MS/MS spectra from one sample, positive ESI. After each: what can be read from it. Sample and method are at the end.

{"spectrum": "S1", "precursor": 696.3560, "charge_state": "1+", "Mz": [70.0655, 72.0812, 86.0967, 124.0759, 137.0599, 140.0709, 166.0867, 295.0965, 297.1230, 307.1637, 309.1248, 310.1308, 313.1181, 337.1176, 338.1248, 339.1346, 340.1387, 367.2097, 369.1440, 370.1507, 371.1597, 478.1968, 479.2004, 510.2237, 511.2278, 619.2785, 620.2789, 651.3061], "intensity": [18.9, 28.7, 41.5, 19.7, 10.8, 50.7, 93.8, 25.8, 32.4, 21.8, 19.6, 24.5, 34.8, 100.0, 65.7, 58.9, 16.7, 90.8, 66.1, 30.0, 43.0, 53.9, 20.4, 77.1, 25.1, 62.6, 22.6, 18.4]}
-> Fragments with one fitting formula: 140.0709 C7H10NO2+, 124.0759 C7H10NO+, 86.0967 C5H12N+, 72.0812 C4H10N+, 70.0655 C4H8N+. Commonly read as 86.0967 (leucine or isoleucine immonium), 70.0655 (proline immonium), though other structures fit. Formula: undetermined. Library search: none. It comes off at 174 s.

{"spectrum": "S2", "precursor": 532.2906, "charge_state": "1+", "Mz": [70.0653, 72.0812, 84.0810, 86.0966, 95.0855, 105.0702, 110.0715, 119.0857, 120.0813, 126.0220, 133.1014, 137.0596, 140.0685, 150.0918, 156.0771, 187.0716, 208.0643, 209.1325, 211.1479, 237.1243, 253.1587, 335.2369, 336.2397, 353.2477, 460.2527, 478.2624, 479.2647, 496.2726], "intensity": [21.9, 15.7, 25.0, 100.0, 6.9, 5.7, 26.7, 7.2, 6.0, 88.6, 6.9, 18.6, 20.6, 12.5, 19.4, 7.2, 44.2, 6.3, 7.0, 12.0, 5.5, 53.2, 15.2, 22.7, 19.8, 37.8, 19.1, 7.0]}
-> Ion C26H46NO8S+, likely [M+H]+ of C26H45NO8S; structure open. It comes off at 174 s.
Peak formulas, by exact mass: 496.2726 C26H42NO6S+ (2 H2O lost); 478.2624 C26H40NO5S+ (3 H2O lost); 460.2527 C26H38NO4S+ (H8O4 lost); 353.2477 C24H33O2+; 335.2369 C24H31O+; 253.1587 C18H21O+; 211.1479 C16H19+; 209.1325 C16H17+; 208.0643 C7H14NO4S+; 150.0918 C9H12NO+; 137.0596 C8H9O2+; 133.1014 C10H13+; 126.0220 C2H8NO3S+; 120.0813 C8H10N+; 119.0857 C9H11+; 105.0702 C8H9+; 95.0855 C7H11+; 86.0966 C5H12N+; 84.0810 C5H10N+; 72.0812 C4H10N+; 70.0653 C4H8N+
Structure candidates for C26H45NO8S [M+H]+, most likely first: CC(CCC(=O)NCCS(=O)(=O)O)C1CCC2(O)C3C(O)CC4CC(O)CC(O)C4(C)C3CCC12C, p=0.04; CC(CCC(=O)NCCS(=O)(=O)O)C1CCC2C3C(O)C(O)C4CC(O)CCC4(C)C3CC(O)C12C (in silico), p=0.03; CC(CCC(=O)NCCS(=O)(=O)O)C1C(O)CC2C3C(O)C(O)C4CC(O)CCC4(C)C3CCC21C (in silico), p=0.03; other, p=0.90

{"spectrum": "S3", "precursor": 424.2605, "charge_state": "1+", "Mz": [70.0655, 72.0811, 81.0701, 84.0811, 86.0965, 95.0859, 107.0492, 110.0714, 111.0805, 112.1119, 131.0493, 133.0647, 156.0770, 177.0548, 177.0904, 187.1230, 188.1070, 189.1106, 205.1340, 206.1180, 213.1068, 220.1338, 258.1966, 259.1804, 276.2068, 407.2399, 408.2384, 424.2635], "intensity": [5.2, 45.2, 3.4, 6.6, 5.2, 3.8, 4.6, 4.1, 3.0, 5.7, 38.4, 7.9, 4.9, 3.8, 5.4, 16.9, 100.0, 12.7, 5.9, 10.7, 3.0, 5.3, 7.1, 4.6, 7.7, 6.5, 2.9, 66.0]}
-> Fragments with one fitting formula: 112.1119 C7H14N+, 86.0965 C5H12N+, 84.0811 C5H10N+, 72.0811 C4H10N+, 70.0655 C4H8N+. Formula: undetermined. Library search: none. It comes off at 176 s.

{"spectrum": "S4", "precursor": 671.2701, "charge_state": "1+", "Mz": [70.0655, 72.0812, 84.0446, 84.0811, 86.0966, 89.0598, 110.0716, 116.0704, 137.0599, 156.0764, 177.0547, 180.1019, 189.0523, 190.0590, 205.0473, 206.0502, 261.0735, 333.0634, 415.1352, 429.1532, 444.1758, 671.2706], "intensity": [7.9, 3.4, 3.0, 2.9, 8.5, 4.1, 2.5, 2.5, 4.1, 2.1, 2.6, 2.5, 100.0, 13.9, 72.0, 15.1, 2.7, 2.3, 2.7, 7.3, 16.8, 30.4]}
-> Fragments with one fitting formula: 86.0966 C5H12N+, 70.0655 C4H8N+. Formula: undetermined. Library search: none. It comes off at 184 s.

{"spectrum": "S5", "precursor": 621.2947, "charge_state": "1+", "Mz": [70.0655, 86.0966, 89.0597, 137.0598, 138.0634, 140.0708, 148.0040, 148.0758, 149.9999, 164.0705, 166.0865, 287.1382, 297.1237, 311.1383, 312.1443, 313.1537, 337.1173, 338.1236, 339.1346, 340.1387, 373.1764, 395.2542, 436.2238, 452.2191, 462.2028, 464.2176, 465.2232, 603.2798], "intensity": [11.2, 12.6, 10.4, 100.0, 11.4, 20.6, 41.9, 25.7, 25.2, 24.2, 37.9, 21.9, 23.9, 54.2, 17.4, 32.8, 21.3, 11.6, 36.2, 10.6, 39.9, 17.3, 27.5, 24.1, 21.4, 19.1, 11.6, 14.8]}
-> Ion formula probably C33H41N4O8+. A better scan would help confirm this. It comes off at 191 s.
Peak formulas, by exact mass: 603.2798 C33H39N4O7+ (H2O lost); 465.2232 C23H33N2O8+; 464.2176 C26H30N3O5+; 462.2028 C26H28N3O5+; 452.2191 C25H30N3O5+; 436.2238 C25H30N3O4+; 395.2542 C21H35N2O5+; 373.1764 C20H25N2O5+; 339.1346 C19H19N2O4+; 338.1236 C16H20NO7+; 337.1173 C19H17N2O4+; 313.1537 C18H21N2O3+; 311.1383 C18H19N2O3+; 297.1237 C17H17N2O3+; 287.1382 C16H19N2O3+; 166.0865 C9H12NO2+; 164.0705 C9H10NO2+; 148.0758 C9H10NO+; 140.0708 C7H10NO2+; 137.0598 C8H9O2+; 86.0966 C5H12N+; 70.0655 C4H8N+

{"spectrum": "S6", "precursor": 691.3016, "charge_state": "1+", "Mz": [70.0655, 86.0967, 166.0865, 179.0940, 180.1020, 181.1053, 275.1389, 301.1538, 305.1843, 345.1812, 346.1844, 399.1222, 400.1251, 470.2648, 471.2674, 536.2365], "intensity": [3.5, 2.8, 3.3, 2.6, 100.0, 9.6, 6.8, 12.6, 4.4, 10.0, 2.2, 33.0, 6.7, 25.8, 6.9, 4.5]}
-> Tentative formulas, best first: C29H47N4O15+ (100% of fragment height). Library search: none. It comes off at 199 s.

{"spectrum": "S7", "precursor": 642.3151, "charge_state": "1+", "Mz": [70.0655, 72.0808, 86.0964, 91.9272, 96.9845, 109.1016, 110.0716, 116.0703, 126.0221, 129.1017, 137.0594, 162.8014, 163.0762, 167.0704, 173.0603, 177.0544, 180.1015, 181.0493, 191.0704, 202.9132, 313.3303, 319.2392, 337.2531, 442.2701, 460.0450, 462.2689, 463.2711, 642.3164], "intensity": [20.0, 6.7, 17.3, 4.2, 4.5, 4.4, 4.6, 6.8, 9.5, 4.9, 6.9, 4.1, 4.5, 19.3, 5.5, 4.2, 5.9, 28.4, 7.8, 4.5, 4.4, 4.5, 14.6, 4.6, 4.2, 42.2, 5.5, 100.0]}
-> Fragments with one fitting formula: 116.0703 C5H10NO2+, 109.1016 C8H13+, 86.0964 C5H12N+, 72.0808 C4H10N+, 70.0655 C4H8N+. Commonly read as 86.0964 (leucine or isoleucine immonium), 70.0655 (proline immonium), though other structures fit. Formula: undetermined. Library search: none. It comes off at 199 s.

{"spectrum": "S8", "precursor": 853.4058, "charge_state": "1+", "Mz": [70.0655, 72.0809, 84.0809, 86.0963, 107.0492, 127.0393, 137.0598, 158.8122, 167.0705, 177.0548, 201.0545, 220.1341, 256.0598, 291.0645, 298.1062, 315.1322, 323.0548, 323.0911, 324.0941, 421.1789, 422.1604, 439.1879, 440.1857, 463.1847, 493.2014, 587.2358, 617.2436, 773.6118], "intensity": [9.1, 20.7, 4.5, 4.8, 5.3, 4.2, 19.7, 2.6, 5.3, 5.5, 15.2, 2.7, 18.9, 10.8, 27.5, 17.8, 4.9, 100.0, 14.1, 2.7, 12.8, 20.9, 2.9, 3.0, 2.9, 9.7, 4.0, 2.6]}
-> Fragments with one fitting formula: 107.0492 C7H7O+, 72.0809 C4H10N+, 70.0655 C4H8N+. Formula: undetermined. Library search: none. It comes off at 201 s.

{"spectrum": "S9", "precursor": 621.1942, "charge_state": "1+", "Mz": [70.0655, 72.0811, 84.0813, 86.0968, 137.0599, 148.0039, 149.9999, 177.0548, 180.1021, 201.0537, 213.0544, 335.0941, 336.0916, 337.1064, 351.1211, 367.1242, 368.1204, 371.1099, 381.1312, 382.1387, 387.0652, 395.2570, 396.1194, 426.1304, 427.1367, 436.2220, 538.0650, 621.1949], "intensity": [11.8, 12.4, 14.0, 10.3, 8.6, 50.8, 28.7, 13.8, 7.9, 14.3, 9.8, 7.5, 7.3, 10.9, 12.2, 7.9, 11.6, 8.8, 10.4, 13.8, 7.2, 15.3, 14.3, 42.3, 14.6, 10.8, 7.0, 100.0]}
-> Fragments with one fitting formula: 86.0968 C5H12N+, 84.0813 C5H10N+, 72.0811 C4H10N+, 70.0655 C4H8N+. Commonly read as 86.0968 (leucine or isoleucine immonium), 84.0813 (lysine or pipecolate immonium), 70.0655 (proline immonium), though other structures fit. Formula: undetermined. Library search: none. It comes off at 206 s.

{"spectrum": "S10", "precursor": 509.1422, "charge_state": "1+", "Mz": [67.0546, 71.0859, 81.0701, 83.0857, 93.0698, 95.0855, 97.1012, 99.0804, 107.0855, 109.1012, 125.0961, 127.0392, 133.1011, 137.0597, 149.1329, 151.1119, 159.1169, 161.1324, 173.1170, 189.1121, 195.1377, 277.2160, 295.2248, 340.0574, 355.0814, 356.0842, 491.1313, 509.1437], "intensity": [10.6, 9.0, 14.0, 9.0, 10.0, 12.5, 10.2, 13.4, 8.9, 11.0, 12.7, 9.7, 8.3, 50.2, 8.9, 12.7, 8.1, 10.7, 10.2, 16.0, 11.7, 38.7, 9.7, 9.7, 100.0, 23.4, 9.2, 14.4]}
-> Fragments with one fitting formula: 161.1324 C12H17+, 159.1169 C12H15+, 151.1119 C10H15O+, 149.1329 C11H17+, 133.1011 C10H13+, 127.0392 C6H7O3+, 109.1012 C8H13+, 107.0855 C8H11+, 97.1012 C7H13+, 95.0855 C7H11+, 93.0698 C7H9+, 83.0857 C6H11+, 81.0701 C6H9+, 71.0859 C5H11+, 67.0546 C5H7+. Tentative formulas, best first: C19H29N2O12S+ (96% of fragment height). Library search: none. It comes off at 207 s.

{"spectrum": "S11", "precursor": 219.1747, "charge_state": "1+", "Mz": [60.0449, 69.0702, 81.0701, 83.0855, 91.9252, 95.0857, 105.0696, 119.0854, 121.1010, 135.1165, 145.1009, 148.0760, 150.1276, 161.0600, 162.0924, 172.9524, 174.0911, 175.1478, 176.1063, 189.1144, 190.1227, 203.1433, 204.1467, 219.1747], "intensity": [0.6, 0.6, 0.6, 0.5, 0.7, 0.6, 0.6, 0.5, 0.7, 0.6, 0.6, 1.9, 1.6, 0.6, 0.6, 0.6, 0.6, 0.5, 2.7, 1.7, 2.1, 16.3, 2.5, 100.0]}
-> Composition C15H23O+; not identified further. A better scan would help confirm this. It comes off at 209 s.
Peak formulas, by exact mass: 219.1747 precursor; 203.1433 C14H19O+ (CH4 lost); 121.1010 C9H13+ (C6H10O lost)

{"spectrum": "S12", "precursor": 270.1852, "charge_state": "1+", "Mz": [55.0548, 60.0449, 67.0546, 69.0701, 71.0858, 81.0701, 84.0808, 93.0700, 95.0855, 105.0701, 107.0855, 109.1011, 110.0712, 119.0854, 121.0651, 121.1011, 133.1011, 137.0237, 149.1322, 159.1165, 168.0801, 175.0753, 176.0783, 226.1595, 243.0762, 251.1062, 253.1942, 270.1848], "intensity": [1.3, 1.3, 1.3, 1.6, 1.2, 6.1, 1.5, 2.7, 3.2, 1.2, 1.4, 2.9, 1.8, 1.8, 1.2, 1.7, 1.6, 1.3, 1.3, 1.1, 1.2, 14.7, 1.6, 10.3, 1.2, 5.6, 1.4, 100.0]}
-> Ion formula probably C18H24NO+. This ion alone may not settle the call. It comes off at 210 s.
Peak formulas, by exact mass: 270.1848 precursor; 226.1595 C16H20N+ (C2H4O lost); 168.0801 C12H10N+; 159.1165 C12H15+; 149.1322 C11H17+; 133.1011 C10H13+; 121.1011 C9H13+; 121.0651 C8H9O+; 119.0854 C9H11+; 109.1011 C8H13+; 107.0855 C8H11+; 105.0701 C8H9+; 95.0855 C7H11+; 93.0700 C7H9+; 84.0808 C5H10N+; 81.0701 C6H9+; 71.0858 C5H11+; 69.0701 C5H9+; 67.0546 C5H7+; 60.0449 C2H6NO+; 55.0548 C4H7+

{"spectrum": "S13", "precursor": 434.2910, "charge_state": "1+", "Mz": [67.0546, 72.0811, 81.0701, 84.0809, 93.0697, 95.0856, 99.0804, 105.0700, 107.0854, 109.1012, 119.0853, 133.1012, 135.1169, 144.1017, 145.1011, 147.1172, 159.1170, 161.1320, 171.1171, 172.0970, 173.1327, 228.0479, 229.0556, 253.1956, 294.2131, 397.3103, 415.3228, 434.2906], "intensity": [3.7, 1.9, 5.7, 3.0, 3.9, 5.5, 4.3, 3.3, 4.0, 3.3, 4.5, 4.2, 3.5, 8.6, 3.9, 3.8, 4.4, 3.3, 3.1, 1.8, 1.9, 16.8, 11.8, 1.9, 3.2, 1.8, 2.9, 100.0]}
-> Fragments with one fitting formula: 173.1327 C13H17+, 172.0970 C8H14NO3+, 171.1171 C13H15+, 161.1320 C12H17+, 159.1170 C12H15+, 147.1172 C11H15+, 145.1011 C11H13+, 135.1169 C10H15+, 133.1012 C10H13+, 119.0853 C9H11+, 109.1012 C8H13+, 107.0854 C8H11+, 105.0700 C8H9+, 95.0856 C7H11+, 93.0697 C7H9+, 84.0809 C5H10N+, 81.0701 C6H9+, 72.0811 C4H10N+, 67.0546 C5H7+. Commonly read as 84.0809 (lysine or pipecolate immonium), though other structures fit. Tentative formulas, best first: C22H44NO5S+ (96% of fragment height). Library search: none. It comes off at 213 s.

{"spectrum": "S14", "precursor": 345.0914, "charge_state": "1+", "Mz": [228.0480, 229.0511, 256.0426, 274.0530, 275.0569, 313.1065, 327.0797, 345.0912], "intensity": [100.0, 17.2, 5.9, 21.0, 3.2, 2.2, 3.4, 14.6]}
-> Ion formula probably C17H17N2O4S+. A better scan would help confirm this. It comes off at 229 s.
Peak formulas, by exact mass: 345.0912 precursor; 274.0530 C14H12NO3S+ (C3H5NO lost); 256.0426 C14H10NO2S+ (C3H7NO2 lost); 228.0480 C13H10NOS+

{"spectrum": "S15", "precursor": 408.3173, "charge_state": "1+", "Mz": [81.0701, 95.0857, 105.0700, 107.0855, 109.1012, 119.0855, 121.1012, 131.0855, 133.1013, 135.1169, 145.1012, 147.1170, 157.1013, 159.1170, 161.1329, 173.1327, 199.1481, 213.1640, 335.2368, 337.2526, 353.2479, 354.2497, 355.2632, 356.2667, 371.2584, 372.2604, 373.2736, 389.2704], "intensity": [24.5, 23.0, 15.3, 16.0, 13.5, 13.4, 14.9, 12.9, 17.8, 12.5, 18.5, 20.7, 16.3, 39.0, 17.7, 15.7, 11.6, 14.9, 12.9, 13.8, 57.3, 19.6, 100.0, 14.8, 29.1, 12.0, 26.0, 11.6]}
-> Fragments with one fitting formula: 173.1327 C13H17+, 161.1329 C12H17+, 159.1170 C12H15+, 157.1013 C12H13+, 147.1170 C11H15+, 145.1012 C11H13+, 135.1169 C10H15+, 133.1013 C10H13+, 131.0855 C10H11+, 121.1012 C9H13+, 119.0855 C9H11+, 109.1012 C8H13+, 107.0855 C8H11+, 105.0700 C8H9+, 95.0857 C7H11+, 81.0701 C6H9+. Formula: undetermined. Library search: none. It comes off at 233 s.

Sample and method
Organism: Mus musculus
Acquired on: Q Exactive
Preparation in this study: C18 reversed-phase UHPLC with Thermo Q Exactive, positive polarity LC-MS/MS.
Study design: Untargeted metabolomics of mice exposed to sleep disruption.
Treatment: sleep disruption (group not specified)
Method: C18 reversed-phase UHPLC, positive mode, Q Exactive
Strain: C57BL/6N
Study: ONR MouseStudy
Tags: Sleep disruption
